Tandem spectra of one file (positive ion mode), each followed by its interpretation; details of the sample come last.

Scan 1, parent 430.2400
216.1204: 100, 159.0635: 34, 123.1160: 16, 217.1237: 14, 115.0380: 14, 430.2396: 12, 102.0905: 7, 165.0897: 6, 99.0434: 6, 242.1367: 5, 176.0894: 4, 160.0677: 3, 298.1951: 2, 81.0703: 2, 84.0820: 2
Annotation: Composition C21H36NO8+; not identified further. Some main peaks are unassigned, so the spectrum may be mixed. Eluted at 3.9 min.

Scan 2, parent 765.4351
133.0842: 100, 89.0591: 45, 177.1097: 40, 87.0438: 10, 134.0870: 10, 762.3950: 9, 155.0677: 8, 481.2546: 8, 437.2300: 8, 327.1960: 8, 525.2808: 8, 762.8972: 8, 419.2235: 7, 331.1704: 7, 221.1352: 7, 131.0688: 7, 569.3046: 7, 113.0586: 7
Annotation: Best ion formula, uncertain: C41H65O13+. This scan alone may not settle the call. Eluted at 4.6 min.
Peak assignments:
- m/z 331.1704 C23H23O2+
- m/z 327.1960 C21H27O3+
- m/z 221.1352 C17H17+
- m/z 131.0688 C6H11O3+
- m/z 113.0586 C6H9O2+
- m/z 89.0591 C4H9O2+
- m/z 87.0438 C4H7O2+

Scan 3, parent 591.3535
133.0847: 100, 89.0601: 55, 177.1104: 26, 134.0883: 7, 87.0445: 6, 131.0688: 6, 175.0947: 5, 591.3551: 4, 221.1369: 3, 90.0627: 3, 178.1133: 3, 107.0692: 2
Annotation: Best ion formula, uncertain: C26H55O14+. Another ion of the same compound would help confirm this. Eluted at 3.9 min.
Peak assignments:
- m/z 591.3551 C26H55O14+ precursor
- m/z 175.0947 C8H15O4+
- m/z 131.0688 C6H11O3+
- m/z 89.0601 C4H9O2+
- m/z 87.0445 C4H7O2+

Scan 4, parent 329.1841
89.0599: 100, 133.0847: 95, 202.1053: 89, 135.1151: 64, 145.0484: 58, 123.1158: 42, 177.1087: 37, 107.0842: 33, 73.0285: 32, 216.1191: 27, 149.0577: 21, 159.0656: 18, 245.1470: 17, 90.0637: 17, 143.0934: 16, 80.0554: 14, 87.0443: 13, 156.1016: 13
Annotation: Best ion formula, uncertain: C19H25N2O3+. This scan alone may not settle the call. Eluted at 4.0 min.
Peak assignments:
- m/z 156.1016 C8H14NO2+
- m/z 135.1151 C10H15+
- m/z 123.1158 C9H15+
- m/z 107.0842 C8H11+
- m/z 87.0443 C4H7O2+
- m/z 73.0285 C3H5O2+
Chance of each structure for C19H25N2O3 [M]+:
- 13% C[N+](C)(C)CCOC(=O)c1ccc(NCc2ccccc2O)cc1 (in silico)
- 87% other

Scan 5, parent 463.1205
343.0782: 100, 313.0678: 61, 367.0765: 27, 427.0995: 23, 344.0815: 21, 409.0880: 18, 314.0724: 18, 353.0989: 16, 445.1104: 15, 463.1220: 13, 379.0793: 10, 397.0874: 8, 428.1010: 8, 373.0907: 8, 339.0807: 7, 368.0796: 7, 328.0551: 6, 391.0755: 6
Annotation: Best ion formula, uncertain: C22H23O11+. Likely class: Flavonoids. This scan alone may not settle the call. Eluted at 3.9 min.
Peak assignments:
- m/z 463.1220 C22H23O11+ precursor
- m/z 445.1104 C22H21O10+ loss of H2O
- m/z 427.0995 C22H19O9+ loss of 2 H2O
- m/z 409.0880 C22H17O8+ loss of 3 H2O
- m/z 397.0874 C21H17O8+ loss of CH6O3
- m/z 379.0793 C21H15O7+ loss of CH8O4
- m/z 373.0907 C19H17O8+ loss of C3H6O3
- m/z 353.0989 C20H17O6+
- m/z 343.0782 C18H15O7+
- m/z 313.0678 C17H13O6+

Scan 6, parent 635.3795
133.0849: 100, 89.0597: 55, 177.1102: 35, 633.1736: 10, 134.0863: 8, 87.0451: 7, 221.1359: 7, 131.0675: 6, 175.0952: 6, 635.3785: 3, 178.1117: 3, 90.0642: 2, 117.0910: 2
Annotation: Best ion formula, uncertain: C28H59O15+. Another ion of the same compound would help confirm this. Eluted at 4.0 min.
Peak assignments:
- m/z 635.3785 C28H59O15+ precursor
- m/z 221.1359 C10H21O5+
- m/z 175.0952 C8H15O4+
- m/z 89.0597 C4H9O2+
- m/z 87.0451 C4H7O2+

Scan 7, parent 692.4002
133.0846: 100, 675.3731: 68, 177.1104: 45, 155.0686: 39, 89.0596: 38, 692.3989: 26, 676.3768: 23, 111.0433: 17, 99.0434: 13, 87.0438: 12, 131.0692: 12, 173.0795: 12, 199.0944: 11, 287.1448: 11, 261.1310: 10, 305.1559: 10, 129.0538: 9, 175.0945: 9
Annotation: Best ion formula, uncertain: C30H62NO16+. Eluted at 3.9 min.
Peak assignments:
- m/z 692.3989 C30H62NO16+ precursor
- m/z 675.3731 C30H59O16+ loss of NH3
- m/z 305.1559 C21H21O2+
- m/z 287.1448 C21H19O+
- m/z 261.1310 C12H21O6+
- m/z 199.0944 C10H15O4+
- m/z 173.0795 C8H13O4+
- m/z 155.0686 C8H11O3+
- m/z 131.0692 C6H11O3+
- m/z 129.0538 C6H9O3+
- m/z 111.0433 C6H7O2+
- m/z 99.0434 C5H7O2+
- m/z 89.0596 C4H9O2+
- m/z 87.0438 C4H7O2+

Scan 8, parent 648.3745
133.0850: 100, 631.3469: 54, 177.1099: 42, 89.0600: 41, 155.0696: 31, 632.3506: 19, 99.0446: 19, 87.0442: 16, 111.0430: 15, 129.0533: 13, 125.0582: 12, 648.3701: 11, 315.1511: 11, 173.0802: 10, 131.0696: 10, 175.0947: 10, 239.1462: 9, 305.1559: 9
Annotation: C28H58NO15+; most likely C28H54O15 as [M+NH4]+. No structure assigned. This scan alone may not settle the call. Eluted at 3.9 min.
Peak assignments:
- m/z 631.3469 C28H55O15+ loss of NH3
- m/z 305.1559 C21H21O2+
- m/z 175.0947 C8H15O4+
- m/z 173.0802 C8H13O4+
- m/z 155.0696 C8H11O3+
- m/z 131.0696 C6H11O3+
- m/z 129.0533 C6H9O3+
- m/z 125.0582 C7H9O2+
- m/z 111.0430 C6H7O2+
- m/z 99.0446 C5H7O2+
- m/z 89.0600 C4H9O2+
- m/z 87.0442 C4H7O2+
Chance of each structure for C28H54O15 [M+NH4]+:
- 9% O=C(O)CCCCC(=O)OCCOCCOCCOCCOCCOCCOCCOCCOCCOCCOCCO
- 4% O=C(CCCCC(=O)OCCOCCOCCOCCOCCOCCO)OCCOCCOCCOCCOCCO (in silico)
- 4% OCCOCCOCCOCCOCCOCCOC1COC2C(OCCOCCOCCOCCOCCO)COC12 (in silico)
- 83% other

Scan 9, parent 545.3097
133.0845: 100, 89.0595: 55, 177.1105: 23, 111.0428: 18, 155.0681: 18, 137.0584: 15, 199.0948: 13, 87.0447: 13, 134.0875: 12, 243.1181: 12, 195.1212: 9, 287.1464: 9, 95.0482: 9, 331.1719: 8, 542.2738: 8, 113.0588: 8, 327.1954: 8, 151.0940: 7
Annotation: Best ion formula, uncertain: C27H41N6O6+. This scan alone may not settle the call. Eluted at 4.3 min.
Peak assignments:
- m/z 331.1719 C12H23N6O5+
- m/z 95.0482 C6H7O+
- m/z 87.0447 C4H7O2+
Chance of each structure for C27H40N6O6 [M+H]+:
- 6% CC(C)CC(NC(=O)C(NC(=O)C(CCC(N)=O)NC(=O)C(N)Cc1c[nH]c2ccccc12)C(C)C)C(=O)O (in silico)
- 4% CCC(C)C(NC(=O)C(NC(=O)C(CCC(N)=O)NC(=O)C(N)Cc1c[nH]c2ccccc12)C(C)C)C(=O)O (in silico)
- 90% other

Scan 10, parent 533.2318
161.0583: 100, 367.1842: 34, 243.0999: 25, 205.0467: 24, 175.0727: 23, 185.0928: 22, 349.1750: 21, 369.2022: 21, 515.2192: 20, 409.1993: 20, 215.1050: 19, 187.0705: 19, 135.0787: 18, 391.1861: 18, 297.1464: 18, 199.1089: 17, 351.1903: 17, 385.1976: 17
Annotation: Best ion formula, uncertain: C30H33N2O7+. Eluted at 4.3 min.
Peak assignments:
- m/z 515.2192 C30H31N2O6+ loss of H2O
- m/z 351.1903 C18H27N2O5+
- m/z 349.1750 C18H25N2O5+
- m/z 205.0467 C6H9N2O6+
- m/z 199.1089 C9H15N2O3+
- m/z 187.0705 C7H11N2O4+
- m/z 185.0928 C8H13N2O3+
- m/z 175.0727 C6H11N2O4+
- m/z 161.0583 C10H9O2+
- m/z 135.0787 C9H11O+
Chance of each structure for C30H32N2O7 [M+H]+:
- 40% COc1ccc(C2C(C(=O)Nc3ccccc3OC)C(=O)CC(C)(O)C2C(=O)Nc2ccccc2OC)cc1
- 60% other

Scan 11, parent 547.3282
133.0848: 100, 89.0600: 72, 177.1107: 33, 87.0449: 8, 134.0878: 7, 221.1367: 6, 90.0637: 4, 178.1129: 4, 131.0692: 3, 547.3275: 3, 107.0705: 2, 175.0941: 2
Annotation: [M+H]+ of C24H50O13, probably dodecaethylene glycol, OCCOCCOCCOCCOCCOCCOCCOCCOCCOCCOCCOCCO. Likely class: Organooxygen compounds. Eluted at 3.8 min.
Peak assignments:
- m/z 547.3275 C24H51O13+ precursor
- m/z 221.1367 C10H21O5+ (*CCOCCOCCOCCOCCO)
- m/z 89.0600 C4H9O2+ (*CCOCCO)
- m/z 87.0449 C4H7O2+
Chance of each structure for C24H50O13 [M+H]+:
- 83% dodecaethylene glycol, OCCOCCOCCOCCOCCOCCOCCOCCOCCOCCOCCOCCO
- 17% other

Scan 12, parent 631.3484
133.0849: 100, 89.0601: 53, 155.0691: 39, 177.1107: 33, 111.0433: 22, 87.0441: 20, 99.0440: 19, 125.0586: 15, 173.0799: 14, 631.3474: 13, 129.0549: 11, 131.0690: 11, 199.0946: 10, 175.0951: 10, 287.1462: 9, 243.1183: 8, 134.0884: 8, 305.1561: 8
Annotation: Best ion formula, uncertain: C28H55O15+. This scan alone may not settle the call. Eluted at 3.9 min.
Peak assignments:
- m/z 631.3474 C28H55O15+ precursor
- m/z 305.1561 C21H21O2+
- m/z 243.1183 C19H15+
- m/z 199.0946 C10H15O4+
- m/z 175.0951 C8H15O4+
- m/z 173.0799 C8H13O4+
- m/z 155.0691 C8H11O3+
- m/z 131.0690 C6H11O3+
- m/z 129.0549 C6H9O3+
- m/z 125.0586 C7H9O2+
- m/z 111.0433 C6H7O2+
- m/z 99.0440 C5H7O2+
- m/z 89.0601 C4H9O2+
- m/z 87.0441 C4H7O2+

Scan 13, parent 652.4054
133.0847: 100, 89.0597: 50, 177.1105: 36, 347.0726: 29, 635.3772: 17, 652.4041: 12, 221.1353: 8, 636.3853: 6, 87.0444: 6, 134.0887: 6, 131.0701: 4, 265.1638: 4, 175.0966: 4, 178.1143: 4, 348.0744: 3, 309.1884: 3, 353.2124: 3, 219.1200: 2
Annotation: Best ion formula, uncertain: C28H62NO15+. This scan alone may not settle the call. Eluted at 4.0 min.
Peak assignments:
- m/z 636.3853 C27H58NO15+ loss of CH4
- m/z 265.1638 C12H25O6+
- m/z 221.1353 C17H17+
- m/z 131.0701 C6H11O3+
- m/z 89.0597 C4H9O2+
- m/z 87.0444 C4H7O2+
Chance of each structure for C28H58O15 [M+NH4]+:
- 39% HO-PEG14-OH, OCCOCCOCCOCCOCCOCCOCCOCCOCCOCCOCCOCCOCCOCCO
- 61% other

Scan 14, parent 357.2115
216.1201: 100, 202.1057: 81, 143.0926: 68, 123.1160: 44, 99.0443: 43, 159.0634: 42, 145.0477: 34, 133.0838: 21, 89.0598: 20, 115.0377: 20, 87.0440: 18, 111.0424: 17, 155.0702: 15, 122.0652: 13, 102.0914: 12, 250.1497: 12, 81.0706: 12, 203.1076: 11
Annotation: Reads as magnesium adduct ion (MgC17H34N2O2Cl+). Eluted at 4.0 min.

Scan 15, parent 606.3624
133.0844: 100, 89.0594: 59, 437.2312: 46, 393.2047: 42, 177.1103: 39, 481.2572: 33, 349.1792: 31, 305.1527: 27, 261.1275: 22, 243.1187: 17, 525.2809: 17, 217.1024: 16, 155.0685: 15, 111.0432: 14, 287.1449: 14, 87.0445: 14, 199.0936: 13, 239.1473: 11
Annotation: Best ion formula, uncertain: C26H56NO14+. This spectrum alone may not be enough to confirm it. Eluted at 4.3 min.
Peak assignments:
- m/z 305.1527 C21H21O2+
- m/z 287.1449 C21H19O+
- m/z 261.1275 C19H17O+
- m/z 243.1187 C19H15+
- m/z 239.1473 C10H23O6+
- m/z 217.1024 C17H13+
- m/z 111.0432 C6H7O2+
- m/z 89.0594 C4H9O2+
- m/z 87.0445 C4H7O2+

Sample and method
Source given for the study: food metagenome
Instrument: maXis
Sample: method: C18 reverse phase UHPLC, ESI positive, Bruker maXis impact HD; material: beverage; food category: beverage_nonalcoholic; extract: ethanol-water (9:1); setting: liquid
Title: GFOP - Food - Beverage - Data set 1
Tags: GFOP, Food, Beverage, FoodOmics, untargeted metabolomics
